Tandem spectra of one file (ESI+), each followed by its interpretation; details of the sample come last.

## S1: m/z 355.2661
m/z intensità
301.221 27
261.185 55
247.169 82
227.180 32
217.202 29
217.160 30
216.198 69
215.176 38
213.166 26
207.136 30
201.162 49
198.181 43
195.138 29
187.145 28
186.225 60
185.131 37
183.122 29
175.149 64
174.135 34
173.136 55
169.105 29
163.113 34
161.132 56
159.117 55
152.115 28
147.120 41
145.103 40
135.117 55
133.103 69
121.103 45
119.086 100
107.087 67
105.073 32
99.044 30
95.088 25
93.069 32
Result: Ion formula C24H35O2+; adduct and structure open. A better scan would help confirm this. Some main peaks are unassigned, so the spectrum may be mixed. tR 476 s.

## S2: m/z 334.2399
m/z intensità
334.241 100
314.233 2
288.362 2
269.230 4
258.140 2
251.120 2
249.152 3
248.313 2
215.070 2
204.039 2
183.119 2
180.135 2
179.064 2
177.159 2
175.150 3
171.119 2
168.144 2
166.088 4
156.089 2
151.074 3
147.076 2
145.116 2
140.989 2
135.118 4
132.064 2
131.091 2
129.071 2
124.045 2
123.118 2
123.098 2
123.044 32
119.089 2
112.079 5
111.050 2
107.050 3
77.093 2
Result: Low-mass fragments fit 135.118 C10H15+, 132.064 C5H10NO3+, 129.071 C10H9+, 123.044 C7H7O2+, 107.050 C7H7O+. Tentative formulas, best first: C20H32NO3+ (score 0.21, explains 34%); C17H36NO3S+ (score 0.16, explains 57%). tR 477 s.

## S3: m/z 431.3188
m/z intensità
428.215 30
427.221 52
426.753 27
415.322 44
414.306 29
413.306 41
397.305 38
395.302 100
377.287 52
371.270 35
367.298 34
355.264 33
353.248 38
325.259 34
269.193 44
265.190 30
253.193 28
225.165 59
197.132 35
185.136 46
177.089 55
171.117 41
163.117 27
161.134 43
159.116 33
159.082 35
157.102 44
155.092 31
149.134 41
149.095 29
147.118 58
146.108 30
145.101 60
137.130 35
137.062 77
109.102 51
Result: Ion formula C27H43O4+; adduct and structure open. A better scan would help confirm this. tR 479 s.

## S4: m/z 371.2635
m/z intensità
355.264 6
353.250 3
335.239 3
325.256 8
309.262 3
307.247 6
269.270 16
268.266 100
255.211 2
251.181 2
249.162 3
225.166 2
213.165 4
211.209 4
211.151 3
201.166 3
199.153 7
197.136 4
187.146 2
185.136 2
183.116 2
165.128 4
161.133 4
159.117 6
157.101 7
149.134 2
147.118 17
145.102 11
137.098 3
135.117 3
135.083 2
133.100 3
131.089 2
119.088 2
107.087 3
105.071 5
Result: Low-mass fragments fit 159.117 C12H15+, 157.101 C12H13+, 147.118 C11H15+, 145.102 C11H13+. tR 481 s.

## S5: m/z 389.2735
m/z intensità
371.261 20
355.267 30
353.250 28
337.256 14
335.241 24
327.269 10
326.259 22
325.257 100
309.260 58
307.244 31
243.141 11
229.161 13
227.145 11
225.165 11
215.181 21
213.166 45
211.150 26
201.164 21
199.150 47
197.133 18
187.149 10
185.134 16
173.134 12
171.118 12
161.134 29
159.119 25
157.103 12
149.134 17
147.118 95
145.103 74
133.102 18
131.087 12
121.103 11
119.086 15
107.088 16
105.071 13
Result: Losses from the precursor: H2O to 371.261, 2 H2O to 353.250, 3 H2O to 335.241, CH2O2 + H2O to 325.257. Low-mass fragments fit 133.102 C10H13+, 119.086 C9H11+. tR 481 s.

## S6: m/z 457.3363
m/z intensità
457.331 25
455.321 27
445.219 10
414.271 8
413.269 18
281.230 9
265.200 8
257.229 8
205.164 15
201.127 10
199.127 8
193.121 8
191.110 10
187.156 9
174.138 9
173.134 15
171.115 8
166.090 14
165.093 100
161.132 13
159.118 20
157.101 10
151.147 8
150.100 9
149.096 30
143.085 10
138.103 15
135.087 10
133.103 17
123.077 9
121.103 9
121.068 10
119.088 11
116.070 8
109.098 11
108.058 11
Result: Ion formula probably C23H45N4O5+. The call may need more than this one scan. tR 485 s.

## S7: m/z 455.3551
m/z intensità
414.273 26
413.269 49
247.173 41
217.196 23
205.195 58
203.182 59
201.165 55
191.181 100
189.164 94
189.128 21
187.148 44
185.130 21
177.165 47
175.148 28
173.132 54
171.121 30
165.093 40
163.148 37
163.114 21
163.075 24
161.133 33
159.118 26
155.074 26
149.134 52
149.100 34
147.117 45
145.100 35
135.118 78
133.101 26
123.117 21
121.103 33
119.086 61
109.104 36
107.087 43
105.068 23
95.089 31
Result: Ion C30H47O3+, likely [M+H]+ of C30H46O3; structure open. tR 491 s.

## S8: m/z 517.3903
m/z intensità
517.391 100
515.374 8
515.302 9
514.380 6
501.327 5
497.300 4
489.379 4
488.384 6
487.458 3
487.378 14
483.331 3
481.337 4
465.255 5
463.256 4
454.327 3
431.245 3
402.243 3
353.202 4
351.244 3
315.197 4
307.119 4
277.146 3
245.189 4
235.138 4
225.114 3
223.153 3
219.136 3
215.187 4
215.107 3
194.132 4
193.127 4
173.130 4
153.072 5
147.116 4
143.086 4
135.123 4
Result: Losses from the precursor: CH2O to 487.378. Low-mass fragments fit 143.086 C11H11+. tR 493 s.

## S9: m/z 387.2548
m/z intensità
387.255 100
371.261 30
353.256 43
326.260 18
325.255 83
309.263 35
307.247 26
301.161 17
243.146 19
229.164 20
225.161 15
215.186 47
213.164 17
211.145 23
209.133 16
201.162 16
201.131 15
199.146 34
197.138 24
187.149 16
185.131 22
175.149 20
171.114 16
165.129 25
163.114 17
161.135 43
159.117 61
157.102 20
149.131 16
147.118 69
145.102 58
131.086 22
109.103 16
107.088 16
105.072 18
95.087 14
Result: Low-mass fragments fit 159.117 C12H15+, 157.102 C12H13+, 145.102 C11H13+, 131.086 C10H11+. tR 495 s.

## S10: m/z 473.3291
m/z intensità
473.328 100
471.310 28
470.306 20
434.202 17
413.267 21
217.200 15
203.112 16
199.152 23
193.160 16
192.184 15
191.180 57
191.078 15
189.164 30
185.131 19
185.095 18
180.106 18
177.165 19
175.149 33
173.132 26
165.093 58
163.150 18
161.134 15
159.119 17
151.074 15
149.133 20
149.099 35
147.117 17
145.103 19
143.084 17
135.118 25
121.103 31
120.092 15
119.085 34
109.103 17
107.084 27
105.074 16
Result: Ion formula probably C29H45O5+. This ion alone may not settle the call. tR 496 s.

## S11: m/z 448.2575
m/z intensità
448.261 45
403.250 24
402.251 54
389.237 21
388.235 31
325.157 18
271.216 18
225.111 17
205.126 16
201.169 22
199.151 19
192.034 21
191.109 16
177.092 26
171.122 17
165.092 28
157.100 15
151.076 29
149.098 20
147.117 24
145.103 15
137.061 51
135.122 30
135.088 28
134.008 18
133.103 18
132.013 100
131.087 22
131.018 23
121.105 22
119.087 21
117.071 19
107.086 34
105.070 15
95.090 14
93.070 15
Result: Losses from the precursor: CH2O2 to 402.251, C2H4O2 to 388.235. Low-mass fragments fit 147.117 C11H15+, 107.086 C8H11+, 105.070 C8H9+, 93.070 C7H9+. tR 497 s.

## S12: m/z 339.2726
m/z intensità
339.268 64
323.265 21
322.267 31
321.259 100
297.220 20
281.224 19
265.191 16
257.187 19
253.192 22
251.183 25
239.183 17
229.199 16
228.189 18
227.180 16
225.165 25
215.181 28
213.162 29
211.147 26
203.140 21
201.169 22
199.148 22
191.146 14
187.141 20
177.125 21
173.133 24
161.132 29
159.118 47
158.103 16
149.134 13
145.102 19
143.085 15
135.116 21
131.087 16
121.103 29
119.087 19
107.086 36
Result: Low-mass fragments fit 107.086 C8H11+. tR 504 s.

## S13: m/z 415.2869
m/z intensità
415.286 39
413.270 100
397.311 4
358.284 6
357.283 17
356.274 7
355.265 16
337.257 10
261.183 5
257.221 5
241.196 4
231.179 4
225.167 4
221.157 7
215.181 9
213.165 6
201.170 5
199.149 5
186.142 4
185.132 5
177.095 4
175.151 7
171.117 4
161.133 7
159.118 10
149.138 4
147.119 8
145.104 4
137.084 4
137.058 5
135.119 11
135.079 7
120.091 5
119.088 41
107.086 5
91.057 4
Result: Ion formula probably C26H39O4+. Possibly formed in the source. tR 505 s.

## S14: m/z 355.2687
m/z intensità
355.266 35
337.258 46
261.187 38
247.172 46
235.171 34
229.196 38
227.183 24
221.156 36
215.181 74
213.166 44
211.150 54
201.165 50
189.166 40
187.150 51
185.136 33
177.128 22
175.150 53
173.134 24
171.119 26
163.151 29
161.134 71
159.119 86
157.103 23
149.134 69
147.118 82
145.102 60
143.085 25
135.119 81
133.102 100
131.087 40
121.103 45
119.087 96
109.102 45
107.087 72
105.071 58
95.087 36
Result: Losses from the precursor: H2O to 337.258. Low-mass fragments fit 143.085 C11H11+. tR 506 s.

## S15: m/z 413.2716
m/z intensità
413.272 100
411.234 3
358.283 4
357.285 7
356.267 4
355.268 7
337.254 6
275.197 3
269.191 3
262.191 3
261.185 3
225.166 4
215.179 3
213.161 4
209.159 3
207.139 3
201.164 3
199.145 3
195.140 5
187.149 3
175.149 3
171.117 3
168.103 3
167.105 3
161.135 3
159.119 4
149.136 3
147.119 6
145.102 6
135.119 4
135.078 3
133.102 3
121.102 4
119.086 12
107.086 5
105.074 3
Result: Low-mass fragments fit 171.117 C13H15+, 168.103 C9H14NO2+, 119.086 C9H11+, 107.086 C8H11+. tR 507 s.

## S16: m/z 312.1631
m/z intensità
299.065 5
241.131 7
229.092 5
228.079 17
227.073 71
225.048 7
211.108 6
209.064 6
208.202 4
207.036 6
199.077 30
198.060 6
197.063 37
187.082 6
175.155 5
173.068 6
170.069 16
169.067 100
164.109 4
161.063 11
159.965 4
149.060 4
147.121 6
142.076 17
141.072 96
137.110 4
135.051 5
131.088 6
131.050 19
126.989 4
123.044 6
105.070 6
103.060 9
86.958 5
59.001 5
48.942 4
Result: Ion formula probably C16H26NO3S+. tR 512 s.
Assigned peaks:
  105.070 C8H9+
  123.044 C7H7O2+
  131.088 C7H15S+
  141.072 C8H13S+
  147.121 C8H19S+
  149.060 C9H9O2+
  161.063 C7H13O2S+
  164.109 C7H18NOS+
  169.067 C9H13OS+
  197.063 C10H13O2S+
  199.077 C10H15O2S+
  227.073 C11H15O3S+ loss of C5H11N

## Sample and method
Organisms in the study include: Homo sapiens, Rattus norvegicus
Acquired on: maXis
Preparation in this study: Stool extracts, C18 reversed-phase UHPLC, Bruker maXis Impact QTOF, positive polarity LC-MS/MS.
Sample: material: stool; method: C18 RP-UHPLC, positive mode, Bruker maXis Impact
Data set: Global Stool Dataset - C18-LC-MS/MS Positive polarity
Keywords: Stool
